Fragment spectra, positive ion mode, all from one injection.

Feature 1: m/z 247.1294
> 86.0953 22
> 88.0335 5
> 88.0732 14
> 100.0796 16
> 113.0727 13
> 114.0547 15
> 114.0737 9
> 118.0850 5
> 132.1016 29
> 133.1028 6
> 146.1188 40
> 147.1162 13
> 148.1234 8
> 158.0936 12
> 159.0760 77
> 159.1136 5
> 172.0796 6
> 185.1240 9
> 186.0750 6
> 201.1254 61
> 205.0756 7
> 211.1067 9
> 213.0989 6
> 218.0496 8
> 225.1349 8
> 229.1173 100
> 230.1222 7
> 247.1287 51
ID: Best ion formula, uncertain: C10H19N2O5+. Another ion of the same compound would help confirm this. Retention time: 114 s.

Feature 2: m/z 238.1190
> 88.0360 2
> 98.0605 9 C5H8NO+
> 117.0648 2
> 120.0809 22 C8H10N+
> 122.0946 2
> 123.0534 3
> 123.0810 2
> 125.0715 11 C6H9N2O+
> 128.0701 3
> 150.0895 3
> 153.0630 3
> 156.0781 2
> 156.9766 2
> 160.0776 2
> 160.1451 2
> 167.1174 12 C9H15N2O+
> 168.1267 2
> 176.1025 3
> 193.0116 3
> 193.0832 2
> 194.1225 4
> 195.1136 100 C10H15N2O2+
> 196.1152 13
> 214.1279 2
> 221.1431 5
> 223.1340 2
> 229.1200 3
> 238.1193 67 C11H16N3O3+ precursor
ID: Best ion formula, uncertain: C11H16N3O3+. Retention time: 119 s.
Ranked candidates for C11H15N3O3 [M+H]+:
  O=C=NCCCCN1C(=O)C2CCCN2C1=O (in silico) 10%
  other 90%

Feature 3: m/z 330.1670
> 84.0830 4
> 86.1039 3
> 116.0707 100 C5H10NO2+
> 117.0726 8
> 127.0864 3
> 129.1001 3
> 130.0864 3
> 140.1033 3
> 147.1082 3
> 152.0449 3
> 167.0857 3
> 169.0968 10 C8H13N2O2+
> 187.1079 10 C8H15N2O3+
> 188.1029 3
> 196.0568 4
> 197.0595 3
> 213.0941 3
> 213.1625 3
> 215.0696 3
> 215.1022 14 C9H15N2O4+
> 216.1118 3
> 225.1318 3
> 231.0957 29
> 231.1704 15 C11H23N2O3+
> 237.0564 3
> 251.1025 3
> 297.1495 3
> 330.1652 17 C14H24N3O6+ precursor
ID: [M+H]+ of C14H23N3O6; probably Val-Asp-Pro, CC(C)C(N)C(=O)NC(CC(=O)O)C(=O)N1CCCC1C(=O)O or a near isomer. Likely class: Carboxylic acids and derivatives. Retention time: 118 s.
Ranked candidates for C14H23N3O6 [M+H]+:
  Val-Asp-Pro, CC(C)C(N)C(=O)NC(CC(=O)O)C(=O)N1CCCC1C(=O)O 71%
  other 29%

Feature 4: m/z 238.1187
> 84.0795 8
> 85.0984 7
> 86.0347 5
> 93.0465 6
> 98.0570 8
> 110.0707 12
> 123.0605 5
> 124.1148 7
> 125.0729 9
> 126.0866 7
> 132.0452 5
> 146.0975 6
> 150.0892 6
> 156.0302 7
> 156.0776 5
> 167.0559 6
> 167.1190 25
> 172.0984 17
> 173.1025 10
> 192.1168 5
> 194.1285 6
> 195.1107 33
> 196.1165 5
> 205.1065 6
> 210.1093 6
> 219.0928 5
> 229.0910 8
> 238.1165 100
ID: Precursor loses CO2 to 194.1285. Retention time: 110 s.

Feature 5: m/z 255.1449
> 87.0640 2
> 98.0607 2
> 122.1017 2
> 125.0697 4
> 126.0742 2
> 126.0943 2
> 136.0748 3
> 148.0808 2
> 150.0938 4
> 153.0670 2
> 158.0976 2
> 167.1163 12
> 177.1037 6
> 178.0872 4 C10H12NO2+
> 192.1135 2
> 194.1270 2
> 195.1143 35
> 196.0925 5
> 196.1163 10
> 210.1197 7
> 213.9283 2
> 219.0384 2
> 220.1043 3
> 232.0577 2
> 237.1219 7
> 238.1193 100 C11H16N3O3+
> 238.2824 2
> 239.1233 14
ID: Best ion formula, uncertain: C11H19N4O3+. A better scan would help confirm this. Retention time: 111 s.

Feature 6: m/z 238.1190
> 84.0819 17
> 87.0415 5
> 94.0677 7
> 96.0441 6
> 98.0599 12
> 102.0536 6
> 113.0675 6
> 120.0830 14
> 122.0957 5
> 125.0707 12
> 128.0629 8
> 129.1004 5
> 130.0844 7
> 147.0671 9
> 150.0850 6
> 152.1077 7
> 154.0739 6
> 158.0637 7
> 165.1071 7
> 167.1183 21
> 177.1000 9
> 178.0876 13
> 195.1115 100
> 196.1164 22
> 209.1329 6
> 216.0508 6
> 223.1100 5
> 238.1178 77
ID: The ion is C11H16N3O3+. Another ion of the same compound would help confirm this. Retention time: 117 s.

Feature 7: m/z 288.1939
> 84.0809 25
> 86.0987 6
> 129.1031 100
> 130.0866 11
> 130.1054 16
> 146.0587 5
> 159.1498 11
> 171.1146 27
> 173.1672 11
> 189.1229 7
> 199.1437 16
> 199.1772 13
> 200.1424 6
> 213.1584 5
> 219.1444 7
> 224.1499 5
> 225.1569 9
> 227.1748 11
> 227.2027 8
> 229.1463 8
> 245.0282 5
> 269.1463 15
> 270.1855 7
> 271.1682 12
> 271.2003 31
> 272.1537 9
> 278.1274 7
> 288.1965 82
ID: Precursor loses NH3 to 271.1682. Low-mass fragments fit 130.0866 C6H12NO2+, 84.0809 C5H10N+. Retention time: 120 s.

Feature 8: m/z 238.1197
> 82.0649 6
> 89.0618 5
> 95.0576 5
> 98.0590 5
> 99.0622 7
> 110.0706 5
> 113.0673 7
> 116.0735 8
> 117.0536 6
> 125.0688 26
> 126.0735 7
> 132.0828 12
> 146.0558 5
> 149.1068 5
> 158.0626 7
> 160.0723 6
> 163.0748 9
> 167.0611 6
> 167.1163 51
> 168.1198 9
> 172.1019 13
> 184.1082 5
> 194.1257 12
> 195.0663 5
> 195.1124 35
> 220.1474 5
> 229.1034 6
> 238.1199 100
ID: Precursor loses C6H6 to 160.0723. Low-mass fragments fit 149.1068 C9H13N2+, 82.0649 C5H8N+. Retention time: 110 s.

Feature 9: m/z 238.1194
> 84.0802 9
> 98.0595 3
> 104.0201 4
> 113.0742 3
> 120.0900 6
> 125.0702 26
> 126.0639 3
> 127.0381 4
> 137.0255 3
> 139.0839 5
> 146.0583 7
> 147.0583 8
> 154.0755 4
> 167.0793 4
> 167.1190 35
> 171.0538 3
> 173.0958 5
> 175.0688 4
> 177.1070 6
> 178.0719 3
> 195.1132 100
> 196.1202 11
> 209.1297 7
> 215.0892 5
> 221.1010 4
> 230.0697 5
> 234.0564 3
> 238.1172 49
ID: Precursor loses HNCO to 195.1132. Low-mass fragments fit 84.0802 C5H10N+. Retention time: 115 s.

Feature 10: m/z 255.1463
> 84.0802 2
> 88.0769 1
> 113.0670 1
> 116.0694 2
> 125.0720 6
> 128.1064 1
> 129.0643 2
> 150.0923 5 C9H12NO+
> 152.0681 1
> 152.1081 3
> 154.0748 2
> 156.0751 2
> 158.0940 1
> 160.0768 2
> 167.1174 8 C9H15N2O+
> 168.1116 2
> 171.0737 2
> 177.1014 7 C10H13N2O+
> 178.0905 2
> 194.1307 3
> 195.1133 66 C10H15N2O2+
> 196.1196 5
> 210.1238 2
> 237.1240 19
> 238.1193 100 C11H16N3O3+
> 239.1238 13
> 242.0713 1
> 255.1454 25 C11H19N4O3+ precursor
ID: C11H19N4O3+; most likely C11H18N4O3 as [M+H]+. No structure assigned. Retention time: 117 s.
Ranked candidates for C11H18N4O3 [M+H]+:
  NC(=O)NCCCC1NC(=O)C2CCCN2C1=O (in silico) 22%
  other 78%

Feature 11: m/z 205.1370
> 75.0260 15 C3H7S+
> 84.0449 2 C4H6NO+
> 86.0978 12
> 87.1003 4
> 103.0205 7 C4H7OS+
> 103.1238 2 C5H15N2+
> 132.0481 3 C5H10NOS+
> 140.1112 1
> 157.1303 2
> 160.0962 3
> 177.0737 2
> 187.1241 1
> 188.1105 21 C9H18NOS+
> 189.0102 2
> 189.1124 4
> 205.1361 100 C9H21N2OS+ precursor
ID: C9H21N2OS+; most likely C9H20N2OS as [M+H]+. No structure assigned. A better scan would help confirm this. Retention time: 111 s.
Ranked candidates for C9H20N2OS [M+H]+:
  N-(5-aminopentyl)-2-ethylsulfanylacetamide, CCSCC(=O)NCCCCCN 11%
  other 89%

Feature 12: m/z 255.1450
> 113.0713 2
> 125.0704 7 C6H9N2O+
> 167.1173 12 C9H15N2O+
> 181.0375 2
> 195.1127 70 C10H15N2O2+
> 196.1160 8
> 210.1256 1
> 236.0594 2
> 237.1217 1
> 238.1185 100 C11H16N3O3+
> 239.1213 14
> 255.1441 4 C11H19N4O3+ precursor
ID: C11H19N4O3+; most likely C11H18N4O3 as [M+H]+. No structure assigned. Retention time: 120 s.
Ranked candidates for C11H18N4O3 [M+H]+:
  NC(=O)NCCCC1NC(=O)C2CCCN2C1=O (in silico) 22%
  other 78%

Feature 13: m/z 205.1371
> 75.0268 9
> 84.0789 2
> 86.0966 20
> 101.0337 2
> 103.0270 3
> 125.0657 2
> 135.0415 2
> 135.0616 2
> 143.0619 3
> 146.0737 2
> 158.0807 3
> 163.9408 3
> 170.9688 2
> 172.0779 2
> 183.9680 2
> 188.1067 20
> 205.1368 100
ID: C9H21N2OS+; most likely C9H20N2OS as [M+H]+. No structure assigned. Retention time: 109 s.

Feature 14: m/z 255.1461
> 86.0964 1
> 98.0605 1
> 113.0694 3
> 114.0741 1
> 122.1004 1
> 125.0700 1
> 126.0755 1
> 133.0835 1
> 156.0816 1
> 158.0888 2
> 160.0740 1
> 167.1192 11
> 168.1239 2
> 169.9337 1
> 172.0576 1
> 193.0786 1
> 194.1257 3
> 195.1161 14
> 196.1163 5
> 210.1161 2
> 237.1269 4
> 238.0568 4
> 238.1194 100 C11H16N3O3+
> 239.1217 11
> 239.1581 2
> 240.1245 1
> 249.1283 1
> 255.1460 7 C11H19N4O3+ precursor
ID: C11H19N4O3+; most likely C11H18N4O3 as [M+H]+. No structure assigned. A better scan would help confirm this. Retention time: 109 s.
Ranked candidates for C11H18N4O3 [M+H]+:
  NC(=O)NCCCC1NC(=O)C2CCCN2C1=O (in silico) 20%
  other 80%

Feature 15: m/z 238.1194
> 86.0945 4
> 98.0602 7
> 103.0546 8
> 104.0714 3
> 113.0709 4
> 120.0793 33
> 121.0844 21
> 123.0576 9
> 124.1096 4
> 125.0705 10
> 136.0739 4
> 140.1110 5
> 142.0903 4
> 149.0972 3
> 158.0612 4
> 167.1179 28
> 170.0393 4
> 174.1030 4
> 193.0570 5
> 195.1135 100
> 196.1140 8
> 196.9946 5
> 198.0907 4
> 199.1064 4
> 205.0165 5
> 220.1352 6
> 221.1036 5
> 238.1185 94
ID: Precursor loses HNCO to 195.1135. Low-mass fragments fit 167.1179 C9H15N2O+, 125.0705 C6H9N2O+, 103.0546 C8H7+, 98.0602 C5H8NO+. Retention time: 121 s.

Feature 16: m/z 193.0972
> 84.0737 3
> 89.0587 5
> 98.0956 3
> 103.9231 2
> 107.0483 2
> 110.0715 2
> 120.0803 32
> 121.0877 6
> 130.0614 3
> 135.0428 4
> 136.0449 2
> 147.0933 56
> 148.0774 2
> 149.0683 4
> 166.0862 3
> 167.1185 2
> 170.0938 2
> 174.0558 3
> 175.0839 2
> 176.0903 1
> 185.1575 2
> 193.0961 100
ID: Best ion formula, uncertain: C10H13N2O2+. Another ion of the same compound would help confirm this. Retention time: 119 s.

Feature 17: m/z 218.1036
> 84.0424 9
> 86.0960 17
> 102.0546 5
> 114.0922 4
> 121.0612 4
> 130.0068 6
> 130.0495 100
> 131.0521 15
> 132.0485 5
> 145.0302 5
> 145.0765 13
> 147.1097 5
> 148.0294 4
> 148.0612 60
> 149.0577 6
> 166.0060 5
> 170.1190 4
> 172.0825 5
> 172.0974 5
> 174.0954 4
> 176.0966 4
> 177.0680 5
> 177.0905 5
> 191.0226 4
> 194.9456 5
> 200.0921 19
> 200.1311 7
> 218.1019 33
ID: Precursor loses H2O to 200.0921. Low-mass fragments fit 145.0765 C9H9N2+, 130.0495 C5H8NO3+, 86.0960 C5H12N+. Retention time: 112 s.

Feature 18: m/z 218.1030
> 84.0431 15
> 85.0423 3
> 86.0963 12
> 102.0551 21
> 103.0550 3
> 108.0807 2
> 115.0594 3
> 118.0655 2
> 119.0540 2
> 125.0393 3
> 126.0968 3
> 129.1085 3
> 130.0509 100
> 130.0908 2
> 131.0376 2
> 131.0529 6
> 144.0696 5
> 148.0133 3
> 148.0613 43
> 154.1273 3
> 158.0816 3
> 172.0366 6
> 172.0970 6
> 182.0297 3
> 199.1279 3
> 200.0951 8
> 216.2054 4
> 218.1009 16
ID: Best ion formula, uncertain: C9H16NO5+. A better scan would help confirm this. Retention time: 113 s.

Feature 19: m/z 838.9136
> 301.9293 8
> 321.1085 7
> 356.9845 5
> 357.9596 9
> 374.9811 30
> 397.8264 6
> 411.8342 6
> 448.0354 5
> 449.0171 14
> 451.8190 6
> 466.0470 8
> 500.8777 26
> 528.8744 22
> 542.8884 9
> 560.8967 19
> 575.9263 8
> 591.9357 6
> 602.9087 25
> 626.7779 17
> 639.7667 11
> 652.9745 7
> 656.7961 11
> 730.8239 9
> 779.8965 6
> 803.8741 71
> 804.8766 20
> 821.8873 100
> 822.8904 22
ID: Precursor loses NH3 to 821.8873, H2O + NH3 to 803.8741. Retention time: 117 s.

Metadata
Organism: Homo sapiens
MS platform: maXis impact HD
Study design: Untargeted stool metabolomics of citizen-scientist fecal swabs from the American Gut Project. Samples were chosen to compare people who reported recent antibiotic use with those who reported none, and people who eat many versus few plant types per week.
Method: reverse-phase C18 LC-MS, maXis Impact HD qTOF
Extract: 90% ethanol-water
Material: stool (fecal swab)
Study: American Gut Phase 1 - Metabolomics
MassIVE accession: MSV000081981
